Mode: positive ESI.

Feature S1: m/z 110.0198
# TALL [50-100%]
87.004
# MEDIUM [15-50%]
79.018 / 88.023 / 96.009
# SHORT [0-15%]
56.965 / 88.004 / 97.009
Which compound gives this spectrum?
Unknown. It comes off at 2.6 min.

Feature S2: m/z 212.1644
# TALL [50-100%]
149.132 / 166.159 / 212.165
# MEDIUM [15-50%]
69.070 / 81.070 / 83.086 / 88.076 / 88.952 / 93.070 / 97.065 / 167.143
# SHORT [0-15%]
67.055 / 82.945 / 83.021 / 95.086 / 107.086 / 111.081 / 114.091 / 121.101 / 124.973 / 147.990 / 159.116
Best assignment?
The ion is C12H22NO2+. A better scan would help confirm this. It comes off at 4.9 min.
Annotated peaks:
- 67.055 C5H7+
- 69.070 C5H9+
- 81.070 C6H9+
- 83.086 C6H11+
- 88.076 C4H10NO+
- 93.070 C7H9+
- 95.086 C7H11+
- 97.065 C6H9O+
- 107.086 C8H11+
- 111.081 C7H11O+
- 114.091 C6H12NO+
- 121.101 C9H13+
- 149.132 C11H17+
- 159.116 C12H15+
- 166.159 C11H20N+
- 167.143 C11H19O+
- 212.165 precursor

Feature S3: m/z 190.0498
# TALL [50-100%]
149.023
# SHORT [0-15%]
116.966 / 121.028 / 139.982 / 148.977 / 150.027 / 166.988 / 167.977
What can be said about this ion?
Best ion formula, uncertain: C10H8NO3+. This ion alone may not settle the call. It comes off at 5.4 min.
Annotated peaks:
- 121.028 C7H5O2+
- 149.023 C8H5O3+

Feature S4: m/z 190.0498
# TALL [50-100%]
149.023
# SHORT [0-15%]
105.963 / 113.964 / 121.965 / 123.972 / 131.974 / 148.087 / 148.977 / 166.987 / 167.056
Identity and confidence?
Best ion formula, uncertain: C10H8NO3+. This ion alone may not settle the call. It comes off at 7.6 min.
Annotated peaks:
- 149.023 C8H5O3+

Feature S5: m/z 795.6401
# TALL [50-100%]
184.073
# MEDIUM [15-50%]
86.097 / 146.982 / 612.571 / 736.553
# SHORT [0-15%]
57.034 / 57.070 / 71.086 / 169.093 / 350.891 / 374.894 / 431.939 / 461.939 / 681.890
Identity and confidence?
No confident match or formula. It comes off at 9.1 min.

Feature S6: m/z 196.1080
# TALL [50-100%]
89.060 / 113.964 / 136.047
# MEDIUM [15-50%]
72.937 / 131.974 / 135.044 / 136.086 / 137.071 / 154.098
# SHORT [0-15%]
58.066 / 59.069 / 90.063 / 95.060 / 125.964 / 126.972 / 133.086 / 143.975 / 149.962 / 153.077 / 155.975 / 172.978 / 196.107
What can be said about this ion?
Best ion formula, uncertain: C9H14N3O2+. It comes off at 9.7 min.
Annotated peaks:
- 58.066 C3H8N+
- 95.060 C5H7N2+
- 135.044 C8H7O2+
- 136.086 C7H10N3+
- 137.071 C7H9N2O+
- 154.098 C7H12N3O+
- 196.107 precursor

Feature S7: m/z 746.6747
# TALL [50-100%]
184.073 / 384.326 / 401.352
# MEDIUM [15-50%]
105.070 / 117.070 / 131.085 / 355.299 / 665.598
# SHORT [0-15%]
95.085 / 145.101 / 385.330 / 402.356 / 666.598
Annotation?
No confident match or formula. It comes off at 9.7 min.

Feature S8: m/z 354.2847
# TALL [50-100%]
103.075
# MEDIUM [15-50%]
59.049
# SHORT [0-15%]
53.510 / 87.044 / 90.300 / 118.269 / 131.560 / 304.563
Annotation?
Likely formula C17H36O6 ([M+NH4]+, ion C17H40NO6+). It comes off at 11.5 min.
Annotated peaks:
- 59.049 C3H7O+
- 87.044 C4H7O2+
- 103.075 C5H11O2+
Ranked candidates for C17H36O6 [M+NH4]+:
- CCCCOCCOCCOCOCCOCCOCCCC, p=24%
- not listed, p=76%

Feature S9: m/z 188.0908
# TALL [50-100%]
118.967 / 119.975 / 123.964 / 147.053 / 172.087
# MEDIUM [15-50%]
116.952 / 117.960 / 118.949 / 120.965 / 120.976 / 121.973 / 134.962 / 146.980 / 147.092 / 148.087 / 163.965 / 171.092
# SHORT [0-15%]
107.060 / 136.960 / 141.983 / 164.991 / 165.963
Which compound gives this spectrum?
Best ion formula, uncertain: C8H14NO4+. This spectrum alone may not be enough to confirm it. It comes off at 12.8 min.

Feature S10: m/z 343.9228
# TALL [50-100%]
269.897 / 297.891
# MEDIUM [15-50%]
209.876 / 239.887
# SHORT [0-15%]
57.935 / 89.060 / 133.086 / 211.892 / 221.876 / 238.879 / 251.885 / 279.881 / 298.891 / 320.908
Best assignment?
Likely inorganic or metal-containing ion. It comes off at 12.9 min.

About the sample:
Acquired on: Q Exactive
Run type: blank
Method: Kinetex 1.3 um C18
Study: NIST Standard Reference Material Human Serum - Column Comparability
